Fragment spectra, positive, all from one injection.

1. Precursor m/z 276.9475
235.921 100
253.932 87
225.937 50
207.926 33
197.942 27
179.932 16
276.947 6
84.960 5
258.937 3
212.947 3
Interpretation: Likely inorganic or metal-containing ion. RT = 0.5 min

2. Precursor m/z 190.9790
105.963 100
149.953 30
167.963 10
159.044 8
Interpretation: Likely inorganic or metal-containing ion. RT = 0.6 min

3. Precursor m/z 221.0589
221.059 100 precursor
186.090 44 C10H10N4+•
185.082 18 C10H9N4+ (HCl lost)
90.977 13
108.068 6 C6H8N2+•
107.061 2
169.064 1
Interpretation: Likely formula C10H9ClN4 ([M+H]+, ion C10H10ClN4+). RT = 1.5 min.
Structure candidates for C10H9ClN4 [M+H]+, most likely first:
  4-N-(6-chloropyridazin-3-yl)benzene-1,4-diamine, Nc1ccc(Nc2ccc(Cl)nn2)cc1 (0.07)
  Nc1ccc(Nc2nccc(Cl)n2)cc1 (in silico) (0.06)
  4-N-(5-chloropyrimidin-2-yl)benzene-1,4-diamine, Nc1ccc(Nc2ncc(Cl)cn2)cc1 (0.06)
  other (0.81)

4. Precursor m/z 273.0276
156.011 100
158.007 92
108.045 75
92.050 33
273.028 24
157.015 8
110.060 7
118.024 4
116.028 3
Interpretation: By mass alone: 110.060 C6H8NO+, 108.045 C6H6NO+, 92.050 C6H6N+. RT = 3.3 min

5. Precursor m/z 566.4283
566.428 100 precursor
548.417 42 C30H54N5O4+ (H2O lost)
114.092 35 C6H12NO+
209.165 33 C12H21N2O+
322.249 22 C18H32N3O2+
435.333 16 C24H43N4O3+
228.160 14 C12H22NO3+
96.081 12 C6H10N+
226.191 9 C12H24N3O+
453.344 5 C24H45N4O4+
341.245 5 C18H33N2O4+
113.108 4 C6H13N2+
339.276 4 C18H35N4O2+
227.176 4 C12H23N2O2+
321.266 4
434.349 2 C24H44N5O2+
452.361 2
340.260 2
208.181 1
Interpretation: Tentatively O=C1CCCCCNC(=O)CCCCCNC(=O)CCCCCNC(=O)CCCCCNC(=O)CCCCCN1 (C30H55N5O5, [M+H]+). RT = 3.4 min.
Structure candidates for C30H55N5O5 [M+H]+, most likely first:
  O=C1CCCCCNC(=O)CCCCCNC(=O)CCCCCNC(=O)CCCCCNC(=O)CCCCCN1 (0.58)
  other (0.42)

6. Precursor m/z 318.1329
290.102 100 C15H16NO5+ (C2H4 lost)
272.092 64 C15H14NO4+ (C2H6O lost)
228.102 12 C14H14NO2+ (C3H6O3 lost)
200.107 9 C13H14NO+
244.096 7
318.130 4
Interpretation: Likely formula C17H19NO5 ([M+H]+, ion C17H20NO5+). RT = 4.4 min

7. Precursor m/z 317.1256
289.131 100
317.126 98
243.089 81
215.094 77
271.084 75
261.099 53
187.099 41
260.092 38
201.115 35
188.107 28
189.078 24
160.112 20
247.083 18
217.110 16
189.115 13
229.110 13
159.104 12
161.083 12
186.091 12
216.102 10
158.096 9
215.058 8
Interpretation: Precursor loses CO to 289.131, C2H6O to 271.084. By mass alone: 160.112 C11H14N+. RT = 4.4 min

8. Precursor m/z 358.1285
330.097 100 C17H16NO6+ (C2H4 lost)
312.086 78 C17H14NO5+ (C2H6O lost)
266.082 40 C16H12NO3+ (C3H8O3 lost)
284.091 19
266.106 3
Interpretation: Likely formula C19H19NO6 ([M+H]+, ion C19H20NO6+). RT = 4.4 min.
Structure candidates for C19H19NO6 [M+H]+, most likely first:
  CCOC(=O)c1cn2c(cc1=O)-c1cc3c(cc1CC2)OCC(O)CO3 (0.10)
  other (0.90)

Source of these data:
MS platform: Q Exactive
Preparation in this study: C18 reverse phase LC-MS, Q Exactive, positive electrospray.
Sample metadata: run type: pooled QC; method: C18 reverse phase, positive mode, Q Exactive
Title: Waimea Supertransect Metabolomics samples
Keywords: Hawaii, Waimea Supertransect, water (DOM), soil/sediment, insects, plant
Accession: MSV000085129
